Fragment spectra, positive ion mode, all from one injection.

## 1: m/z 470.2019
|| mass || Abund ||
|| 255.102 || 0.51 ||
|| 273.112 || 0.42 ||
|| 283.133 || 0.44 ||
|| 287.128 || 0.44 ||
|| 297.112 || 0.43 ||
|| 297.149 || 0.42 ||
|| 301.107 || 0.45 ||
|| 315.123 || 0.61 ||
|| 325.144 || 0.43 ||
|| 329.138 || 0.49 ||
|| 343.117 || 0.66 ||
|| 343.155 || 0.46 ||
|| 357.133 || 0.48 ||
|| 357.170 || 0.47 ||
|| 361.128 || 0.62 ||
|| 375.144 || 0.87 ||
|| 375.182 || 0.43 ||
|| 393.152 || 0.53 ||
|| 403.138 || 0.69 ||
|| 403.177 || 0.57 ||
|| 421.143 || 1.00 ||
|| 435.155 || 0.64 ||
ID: Fragment formulas: 375.144 C20H23O7+, 361.128 C19H21O7+, 357.133 C20H21O6+, 343.117 C19H19O6+, 329.138 C19H21O5+, 255.102 C16H15O3+. Likely formula C22H28O10 ([M+NH4]+, ion C22H32NO10+). tR 7.2 min.

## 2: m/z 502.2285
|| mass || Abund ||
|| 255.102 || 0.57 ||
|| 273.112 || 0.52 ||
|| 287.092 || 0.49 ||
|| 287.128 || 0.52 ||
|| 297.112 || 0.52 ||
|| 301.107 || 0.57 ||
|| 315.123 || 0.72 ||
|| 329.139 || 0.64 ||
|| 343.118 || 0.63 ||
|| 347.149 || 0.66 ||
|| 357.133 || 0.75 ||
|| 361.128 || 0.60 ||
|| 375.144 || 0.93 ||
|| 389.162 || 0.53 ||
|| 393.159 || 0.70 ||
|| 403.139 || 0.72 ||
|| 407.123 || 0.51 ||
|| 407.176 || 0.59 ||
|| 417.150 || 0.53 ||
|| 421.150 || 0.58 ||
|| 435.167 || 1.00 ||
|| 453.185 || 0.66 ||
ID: Likely calcium adduct ion: CaC18H39N4O8Na+. tR 7.1 min.

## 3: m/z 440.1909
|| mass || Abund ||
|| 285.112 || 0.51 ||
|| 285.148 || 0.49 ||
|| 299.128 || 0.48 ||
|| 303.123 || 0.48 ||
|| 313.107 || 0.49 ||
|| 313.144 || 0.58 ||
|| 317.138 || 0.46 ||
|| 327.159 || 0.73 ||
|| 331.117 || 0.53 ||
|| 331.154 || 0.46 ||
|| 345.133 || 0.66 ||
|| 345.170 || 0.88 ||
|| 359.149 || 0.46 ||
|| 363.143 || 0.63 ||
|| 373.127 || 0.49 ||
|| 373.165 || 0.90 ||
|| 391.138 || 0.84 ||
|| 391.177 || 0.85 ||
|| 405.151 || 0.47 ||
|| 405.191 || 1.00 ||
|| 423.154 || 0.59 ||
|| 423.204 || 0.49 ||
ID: Assigned ions: 345.170 C20H25O5+, 345.133 C19H21O6+, 327.159 C20H23O4+. Likely formula C21H26O9 ([M+NH4]+, ion C21H30NO9+). tR 7.4 min.

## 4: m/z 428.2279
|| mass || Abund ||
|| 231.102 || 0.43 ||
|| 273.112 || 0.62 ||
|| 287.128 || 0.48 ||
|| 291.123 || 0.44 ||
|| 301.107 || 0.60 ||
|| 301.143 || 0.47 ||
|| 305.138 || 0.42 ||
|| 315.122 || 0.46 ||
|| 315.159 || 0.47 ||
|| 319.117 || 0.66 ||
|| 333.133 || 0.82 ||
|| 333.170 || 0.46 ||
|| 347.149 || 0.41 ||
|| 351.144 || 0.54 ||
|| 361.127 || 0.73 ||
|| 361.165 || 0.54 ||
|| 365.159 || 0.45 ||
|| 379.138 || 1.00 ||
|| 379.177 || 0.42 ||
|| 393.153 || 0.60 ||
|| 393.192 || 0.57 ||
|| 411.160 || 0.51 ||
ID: Fragment formulas: 393.192 C21H29O7+, 361.165 C20H25O6+, 351.144 C18H23O7+, 333.133 C18H21O6+, 315.159 C19H23O4+, 301.143 C18H21O4+. Likely formula C21H30O8 ([M+NH4]+, ion C21H34NO8+). Much of the strong signal is not assigned to this ion. tR 7.0 min.

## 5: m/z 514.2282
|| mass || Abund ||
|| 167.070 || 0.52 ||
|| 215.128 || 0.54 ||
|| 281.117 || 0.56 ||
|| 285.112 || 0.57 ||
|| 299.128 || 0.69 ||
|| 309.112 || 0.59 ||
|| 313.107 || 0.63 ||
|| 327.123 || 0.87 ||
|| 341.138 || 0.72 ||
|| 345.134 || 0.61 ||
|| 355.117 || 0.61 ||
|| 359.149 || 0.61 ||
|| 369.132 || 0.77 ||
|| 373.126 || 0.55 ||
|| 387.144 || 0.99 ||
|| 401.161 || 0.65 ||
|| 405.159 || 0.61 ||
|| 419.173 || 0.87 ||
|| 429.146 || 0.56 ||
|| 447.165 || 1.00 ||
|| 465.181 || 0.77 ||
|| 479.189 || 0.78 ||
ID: Fragments: 447.165 C23H27O9+, 387.144 C21H23O7+, 281.117 C18H17O3+, 215.128 C11H19O4+, 167.070 C9H11O3+. Ion formula probably C24H36NO11+. tR 7.1 min.

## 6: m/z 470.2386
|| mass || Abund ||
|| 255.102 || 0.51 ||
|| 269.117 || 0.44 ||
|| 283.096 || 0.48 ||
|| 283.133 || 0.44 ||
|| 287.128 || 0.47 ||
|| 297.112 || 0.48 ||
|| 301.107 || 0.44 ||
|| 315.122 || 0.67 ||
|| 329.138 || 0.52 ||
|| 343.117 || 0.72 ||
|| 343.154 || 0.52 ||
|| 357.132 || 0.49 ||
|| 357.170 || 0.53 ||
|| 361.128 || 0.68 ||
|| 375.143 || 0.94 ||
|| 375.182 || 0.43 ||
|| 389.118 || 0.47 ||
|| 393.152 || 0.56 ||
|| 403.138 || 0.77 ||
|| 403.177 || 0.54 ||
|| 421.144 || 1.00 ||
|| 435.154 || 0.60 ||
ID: Assigned ions: 403.177 C22H27O7+, 375.143 C20H23O7+. Likely formula C23H32O9 ([M+NH4]+, ion C23H36NO9+). Much of the strong signal is not assigned to this ion. tR 7.2 min.

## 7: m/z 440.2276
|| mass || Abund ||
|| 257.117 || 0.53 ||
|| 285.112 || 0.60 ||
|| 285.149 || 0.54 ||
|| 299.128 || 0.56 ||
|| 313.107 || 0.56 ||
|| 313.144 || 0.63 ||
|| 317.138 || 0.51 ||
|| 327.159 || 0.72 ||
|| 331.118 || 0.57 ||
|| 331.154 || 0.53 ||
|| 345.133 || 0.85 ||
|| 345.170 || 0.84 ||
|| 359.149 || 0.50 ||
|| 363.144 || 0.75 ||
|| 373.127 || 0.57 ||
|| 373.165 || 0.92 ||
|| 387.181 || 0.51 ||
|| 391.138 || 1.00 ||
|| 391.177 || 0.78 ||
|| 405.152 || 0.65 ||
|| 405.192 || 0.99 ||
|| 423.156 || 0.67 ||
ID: Fragments: 405.192 C22H29O7+, 373.165 C21H25O6+, 345.170 C20H25O5+, 345.133 C19H21O6+. Likely formula C22H30O8 ([M+NH4]+, ion C22H34NO8+). tR 7.2 min.

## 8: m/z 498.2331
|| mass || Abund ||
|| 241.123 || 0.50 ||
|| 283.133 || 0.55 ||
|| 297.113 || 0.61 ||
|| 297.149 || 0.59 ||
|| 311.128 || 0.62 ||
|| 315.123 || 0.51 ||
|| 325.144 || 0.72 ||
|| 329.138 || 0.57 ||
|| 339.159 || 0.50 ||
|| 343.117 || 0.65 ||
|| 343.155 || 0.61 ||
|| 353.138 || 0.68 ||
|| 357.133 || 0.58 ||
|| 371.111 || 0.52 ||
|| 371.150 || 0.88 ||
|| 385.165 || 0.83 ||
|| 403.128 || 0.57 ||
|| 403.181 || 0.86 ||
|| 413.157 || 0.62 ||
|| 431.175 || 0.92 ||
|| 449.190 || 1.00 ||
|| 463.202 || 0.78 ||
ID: Ion formula C24H36NO10+; adduct and structure open. This scan alone may not settle the call. tR 7.0 min.

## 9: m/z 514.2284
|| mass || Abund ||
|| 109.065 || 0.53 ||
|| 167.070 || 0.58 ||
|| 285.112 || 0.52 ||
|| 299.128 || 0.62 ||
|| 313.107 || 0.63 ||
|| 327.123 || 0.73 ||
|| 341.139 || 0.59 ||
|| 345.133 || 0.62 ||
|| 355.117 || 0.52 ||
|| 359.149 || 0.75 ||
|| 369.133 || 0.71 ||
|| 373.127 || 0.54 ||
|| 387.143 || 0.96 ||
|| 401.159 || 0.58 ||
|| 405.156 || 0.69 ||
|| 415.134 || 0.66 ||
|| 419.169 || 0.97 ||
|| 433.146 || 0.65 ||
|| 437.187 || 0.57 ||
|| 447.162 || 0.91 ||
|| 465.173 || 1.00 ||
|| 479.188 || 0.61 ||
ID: Fragment formulas: 405.156 C21H25O8+, 369.133 C21H21O6+, 167.070 C9H11O3+. Likely formula C24H32O11 ([M+NH4]+, ion C24H36NO11+). tR 7.5 min.

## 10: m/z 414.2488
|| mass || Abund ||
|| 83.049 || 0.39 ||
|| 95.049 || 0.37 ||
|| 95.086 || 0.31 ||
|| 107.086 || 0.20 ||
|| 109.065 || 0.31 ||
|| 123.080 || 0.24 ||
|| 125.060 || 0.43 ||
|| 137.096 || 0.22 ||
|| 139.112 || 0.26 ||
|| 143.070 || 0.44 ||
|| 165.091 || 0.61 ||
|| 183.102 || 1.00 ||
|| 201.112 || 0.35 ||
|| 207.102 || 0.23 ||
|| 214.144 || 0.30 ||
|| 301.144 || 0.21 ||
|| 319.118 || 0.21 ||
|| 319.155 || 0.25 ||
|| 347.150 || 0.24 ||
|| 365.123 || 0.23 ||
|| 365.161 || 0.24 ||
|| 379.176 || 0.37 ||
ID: Main product ions: 183.102 C10H15O3+, 165.091 C10H13O2+, 143.070 C7H11O3+. Likely formula C21H35NO7 ([M+H]+, ion C21H36NO7+). tR 6.8 min.

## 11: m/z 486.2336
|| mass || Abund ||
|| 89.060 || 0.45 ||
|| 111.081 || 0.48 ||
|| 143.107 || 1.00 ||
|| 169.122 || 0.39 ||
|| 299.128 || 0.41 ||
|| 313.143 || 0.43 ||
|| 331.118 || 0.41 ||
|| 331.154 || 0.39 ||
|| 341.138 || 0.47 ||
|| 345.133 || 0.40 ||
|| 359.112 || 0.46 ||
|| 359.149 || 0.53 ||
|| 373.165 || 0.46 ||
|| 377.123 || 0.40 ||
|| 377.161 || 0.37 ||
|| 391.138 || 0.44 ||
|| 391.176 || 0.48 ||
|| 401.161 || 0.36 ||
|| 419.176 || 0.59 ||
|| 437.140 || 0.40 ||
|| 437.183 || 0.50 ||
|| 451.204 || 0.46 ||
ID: Ion formula C23H36NO10+; adduct and structure open. This scan alone may not settle the call. tR 7.0 min.

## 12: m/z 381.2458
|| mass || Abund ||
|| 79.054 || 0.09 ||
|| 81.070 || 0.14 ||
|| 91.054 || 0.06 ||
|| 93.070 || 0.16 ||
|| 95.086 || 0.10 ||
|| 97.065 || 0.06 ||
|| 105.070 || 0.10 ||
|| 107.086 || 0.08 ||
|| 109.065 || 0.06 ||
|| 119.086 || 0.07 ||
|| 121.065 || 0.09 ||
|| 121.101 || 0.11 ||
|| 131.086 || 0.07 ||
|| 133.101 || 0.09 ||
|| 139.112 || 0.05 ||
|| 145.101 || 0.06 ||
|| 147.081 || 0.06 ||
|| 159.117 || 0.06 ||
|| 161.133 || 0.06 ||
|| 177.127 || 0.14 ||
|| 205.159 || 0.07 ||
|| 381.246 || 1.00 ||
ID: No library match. Formula candidates: C22H37O3S+ (score 0.56, explains 100%). Under C22H37O3S+: fragments: 177.127 C12H17O+, 93.070 C7H9+. tR 7.6 min.

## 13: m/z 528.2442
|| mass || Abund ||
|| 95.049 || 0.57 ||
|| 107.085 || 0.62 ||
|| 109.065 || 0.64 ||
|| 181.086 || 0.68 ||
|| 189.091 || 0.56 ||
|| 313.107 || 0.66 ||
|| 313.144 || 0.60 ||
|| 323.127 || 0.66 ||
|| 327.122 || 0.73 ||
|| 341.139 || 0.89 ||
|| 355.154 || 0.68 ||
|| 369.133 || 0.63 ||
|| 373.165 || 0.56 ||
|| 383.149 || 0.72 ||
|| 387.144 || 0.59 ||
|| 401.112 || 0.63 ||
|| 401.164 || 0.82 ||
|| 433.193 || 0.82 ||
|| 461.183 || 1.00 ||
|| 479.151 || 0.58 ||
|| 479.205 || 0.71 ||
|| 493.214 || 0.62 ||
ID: Main product ions: 383.149 C22H23O6+, 189.091 C12H13O2+, 181.086 C10H13O3+, 109.065 C7H9O+, 107.085 C8H11+, 95.049 C6H7O+. Ion formula probably C25H38NO11+. tR 7.6 min.

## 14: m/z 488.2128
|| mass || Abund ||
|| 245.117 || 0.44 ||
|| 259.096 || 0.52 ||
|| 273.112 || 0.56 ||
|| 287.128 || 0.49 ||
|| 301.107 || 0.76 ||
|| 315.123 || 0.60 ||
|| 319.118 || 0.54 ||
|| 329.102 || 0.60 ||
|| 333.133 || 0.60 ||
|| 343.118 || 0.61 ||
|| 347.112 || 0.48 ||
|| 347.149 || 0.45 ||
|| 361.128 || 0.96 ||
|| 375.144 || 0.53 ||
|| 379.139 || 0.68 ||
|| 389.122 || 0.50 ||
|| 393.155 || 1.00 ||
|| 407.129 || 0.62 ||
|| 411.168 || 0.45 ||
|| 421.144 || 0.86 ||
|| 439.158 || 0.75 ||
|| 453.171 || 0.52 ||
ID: Main product ions: 393.155 C20H25O8+, 379.139 C19H23O8+, 361.128 C19H21O7+. Likely formula C22H30O11 ([M+NH4]+, ion C22H34NO11+). tR 6.9 min.

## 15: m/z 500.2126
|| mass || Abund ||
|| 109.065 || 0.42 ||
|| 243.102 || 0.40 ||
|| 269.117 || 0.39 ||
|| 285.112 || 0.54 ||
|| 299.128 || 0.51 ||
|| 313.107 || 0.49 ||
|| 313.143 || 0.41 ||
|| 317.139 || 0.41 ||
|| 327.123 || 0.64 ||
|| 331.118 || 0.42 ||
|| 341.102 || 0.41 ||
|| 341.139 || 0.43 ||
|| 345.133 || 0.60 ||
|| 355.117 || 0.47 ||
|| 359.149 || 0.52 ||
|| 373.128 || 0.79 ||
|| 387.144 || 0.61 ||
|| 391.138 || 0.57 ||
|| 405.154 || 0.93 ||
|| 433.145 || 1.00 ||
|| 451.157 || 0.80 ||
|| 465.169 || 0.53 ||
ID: Peaks explained: 405.154 C21H25O8+, 387.144 C21H23O7+, 373.128 C20H21O7+. Ion formula C23H34NO11+; adduct and structure open. tR 6.7 min.

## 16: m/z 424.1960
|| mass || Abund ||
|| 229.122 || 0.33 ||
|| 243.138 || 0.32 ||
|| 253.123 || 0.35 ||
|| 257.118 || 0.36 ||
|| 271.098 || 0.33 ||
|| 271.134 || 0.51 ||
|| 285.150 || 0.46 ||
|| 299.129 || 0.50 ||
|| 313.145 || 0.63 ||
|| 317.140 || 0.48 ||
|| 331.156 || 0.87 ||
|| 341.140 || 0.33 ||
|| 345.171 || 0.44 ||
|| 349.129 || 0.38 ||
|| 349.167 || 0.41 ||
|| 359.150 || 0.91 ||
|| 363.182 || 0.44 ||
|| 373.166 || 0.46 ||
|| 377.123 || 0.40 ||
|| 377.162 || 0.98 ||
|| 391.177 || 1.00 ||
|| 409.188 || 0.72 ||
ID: Likely metal adduct ion. tR 7.1 min.

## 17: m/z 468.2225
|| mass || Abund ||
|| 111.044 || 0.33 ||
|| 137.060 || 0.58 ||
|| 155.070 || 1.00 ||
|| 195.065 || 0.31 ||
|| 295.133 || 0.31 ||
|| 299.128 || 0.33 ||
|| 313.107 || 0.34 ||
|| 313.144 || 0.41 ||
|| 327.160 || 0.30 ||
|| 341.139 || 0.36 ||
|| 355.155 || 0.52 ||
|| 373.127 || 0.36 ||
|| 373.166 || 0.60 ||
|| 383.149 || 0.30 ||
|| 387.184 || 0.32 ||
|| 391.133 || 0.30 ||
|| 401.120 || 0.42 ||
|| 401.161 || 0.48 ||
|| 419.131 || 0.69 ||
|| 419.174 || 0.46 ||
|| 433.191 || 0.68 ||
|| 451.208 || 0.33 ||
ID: Assigned ions: 373.166 C21H25O6+, 155.070 C8H11O3+, 137.060 C8H9O2+. Ion formula C23H34NO9+; adduct and structure open. tR 6.7 min.

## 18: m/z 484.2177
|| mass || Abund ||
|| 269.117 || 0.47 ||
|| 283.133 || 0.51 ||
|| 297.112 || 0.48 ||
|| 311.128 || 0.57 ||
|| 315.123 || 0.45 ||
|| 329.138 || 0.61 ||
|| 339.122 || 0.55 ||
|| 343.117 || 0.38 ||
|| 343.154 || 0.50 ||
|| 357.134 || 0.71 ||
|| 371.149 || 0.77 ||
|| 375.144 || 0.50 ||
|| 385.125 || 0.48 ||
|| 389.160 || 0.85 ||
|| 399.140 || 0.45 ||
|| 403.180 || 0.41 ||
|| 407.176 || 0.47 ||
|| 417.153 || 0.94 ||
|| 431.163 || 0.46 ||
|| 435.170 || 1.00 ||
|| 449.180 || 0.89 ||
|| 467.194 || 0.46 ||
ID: Assigned ions: 449.180 C23H29O9+, 389.160 C21H25O7+. Likely formula C23H30O10 ([M+NH4]+, ion C23H34NO10+). tR 6.7 min.

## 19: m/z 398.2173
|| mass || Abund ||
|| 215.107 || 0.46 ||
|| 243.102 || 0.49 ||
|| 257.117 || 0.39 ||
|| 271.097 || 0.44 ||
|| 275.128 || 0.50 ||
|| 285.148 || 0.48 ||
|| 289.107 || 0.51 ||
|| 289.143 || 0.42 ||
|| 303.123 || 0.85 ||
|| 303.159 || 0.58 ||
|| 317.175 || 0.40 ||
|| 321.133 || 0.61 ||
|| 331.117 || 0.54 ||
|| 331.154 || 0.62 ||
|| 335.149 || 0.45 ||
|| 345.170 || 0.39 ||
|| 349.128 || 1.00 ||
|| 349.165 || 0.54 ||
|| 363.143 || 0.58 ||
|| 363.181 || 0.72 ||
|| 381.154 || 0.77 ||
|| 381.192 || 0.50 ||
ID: Fragments: 363.181 C20H27O6+, 331.154 C19H23O5+, 303.123 C17H19O5+. Likely formula C20H28O7 ([M+NH4]+, ion C20H32NO7+). tR 7.2 min.

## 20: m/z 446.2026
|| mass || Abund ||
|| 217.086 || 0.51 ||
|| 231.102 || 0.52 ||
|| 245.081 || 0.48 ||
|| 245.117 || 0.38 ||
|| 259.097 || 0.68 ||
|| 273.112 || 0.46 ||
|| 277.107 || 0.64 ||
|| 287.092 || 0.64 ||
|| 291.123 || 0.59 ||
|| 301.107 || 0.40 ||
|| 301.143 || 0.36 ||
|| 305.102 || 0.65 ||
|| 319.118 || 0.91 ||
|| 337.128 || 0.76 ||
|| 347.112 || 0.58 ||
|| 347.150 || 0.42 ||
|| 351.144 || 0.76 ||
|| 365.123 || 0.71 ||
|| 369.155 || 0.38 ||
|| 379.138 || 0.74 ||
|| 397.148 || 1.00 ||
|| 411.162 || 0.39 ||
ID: Peaks explained: 351.144 C18H23O7+, 319.118 C17H19O6+. Likely formula C20H28O10 ([M+NH4]+, ion C20H32NO10+). tR 7.4 min.

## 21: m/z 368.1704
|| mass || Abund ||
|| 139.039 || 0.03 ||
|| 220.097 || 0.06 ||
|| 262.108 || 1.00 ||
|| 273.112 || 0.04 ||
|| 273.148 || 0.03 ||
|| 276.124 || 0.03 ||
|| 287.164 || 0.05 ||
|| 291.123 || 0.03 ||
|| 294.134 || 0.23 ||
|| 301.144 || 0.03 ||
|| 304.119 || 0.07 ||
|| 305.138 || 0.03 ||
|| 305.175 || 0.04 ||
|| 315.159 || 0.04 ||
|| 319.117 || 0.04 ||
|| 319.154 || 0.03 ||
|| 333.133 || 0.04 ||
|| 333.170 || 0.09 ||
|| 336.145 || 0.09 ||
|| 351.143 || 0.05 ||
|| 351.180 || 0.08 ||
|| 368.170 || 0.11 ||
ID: Assigned ions: 294.134 C15H20NO5+, 262.108 C14H16NO4+. Ion formula probably C18H26NO7+. tR 6.9 min.

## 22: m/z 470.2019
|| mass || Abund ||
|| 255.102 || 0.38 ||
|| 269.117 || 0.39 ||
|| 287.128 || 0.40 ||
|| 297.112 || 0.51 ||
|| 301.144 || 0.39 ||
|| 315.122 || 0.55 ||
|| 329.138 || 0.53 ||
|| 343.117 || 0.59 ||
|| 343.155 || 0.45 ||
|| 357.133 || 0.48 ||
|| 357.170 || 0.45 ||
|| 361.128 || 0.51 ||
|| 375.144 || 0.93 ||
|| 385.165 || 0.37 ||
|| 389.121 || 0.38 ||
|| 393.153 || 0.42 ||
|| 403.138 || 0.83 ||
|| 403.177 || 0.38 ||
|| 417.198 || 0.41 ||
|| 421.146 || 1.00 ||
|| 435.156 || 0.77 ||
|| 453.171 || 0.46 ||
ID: Peaks explained: 403.138 C21H23O8+, 375.144 C20H23O7+, 343.117 C19H19O6+, 329.138 C19H21O5+. Likely formula C22H28O10 ([M+NH4]+, ion C22H32NO10+). tR 6.7 min.

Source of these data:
Source given for the study: Ocean Environmental Samples
Instrument: Q Exactive
Study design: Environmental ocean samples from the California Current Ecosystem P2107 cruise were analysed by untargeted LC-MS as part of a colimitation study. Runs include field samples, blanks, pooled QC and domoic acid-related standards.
Method: Q Exactive
Study: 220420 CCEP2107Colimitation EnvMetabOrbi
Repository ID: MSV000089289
